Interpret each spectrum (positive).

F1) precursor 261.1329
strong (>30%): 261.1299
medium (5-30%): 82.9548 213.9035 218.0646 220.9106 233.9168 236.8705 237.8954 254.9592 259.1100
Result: No annotation. Eluted at 274 s.

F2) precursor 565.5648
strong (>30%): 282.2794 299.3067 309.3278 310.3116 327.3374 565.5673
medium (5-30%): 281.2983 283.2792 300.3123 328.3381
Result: Likely N-[2-(hexadecanoylamino)ethyl]octadecanamide, CCCCCCCCCCCCCCCCCC(=O)NCCNC(=O)CCCCCCCCCCCCCCC or a close isomer (C36H72N2O2, [M+H]+). Estimated probability 0.72. Eluted at 446 s.
Structure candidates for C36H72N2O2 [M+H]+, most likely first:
N-[2-(hexadecanoylamino)ethyl]octadecanamide, CCCCCCCCCCCCCCCCCC(=O)NCCNC(=O)CCCCCCCCCCCCCCC (0.72)
something else (0.28)
Peaks:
282.2794 = C18H36NO+
299.3067 = C18H39N2O+
309.3278 = C20H41N2+
310.3116 = C20H40NO+
327.3374 = C20H43N2O+
565.5673 = precursor

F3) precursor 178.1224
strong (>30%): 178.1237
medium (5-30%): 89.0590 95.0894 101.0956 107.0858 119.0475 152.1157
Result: Tentative composition C11H16NO+. This spectrum alone may not be enough to confirm it. Eluted at 547 s.

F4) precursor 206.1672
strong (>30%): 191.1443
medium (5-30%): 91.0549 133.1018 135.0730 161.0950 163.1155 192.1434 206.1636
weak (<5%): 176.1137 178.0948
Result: No annotation. Eluted at 708 s.

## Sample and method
Organism or sample type: Homo sapiens
Acquired on: maXis
Preparation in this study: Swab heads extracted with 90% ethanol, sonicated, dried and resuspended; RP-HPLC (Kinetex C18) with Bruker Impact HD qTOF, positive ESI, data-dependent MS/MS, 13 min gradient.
Run details: method: RP C18 LC-MS/MS positive, maXis qTOF; material: feces (swab extract); extract: 90% ethanol
Dataset: AMG 500 antibiotics 09222016
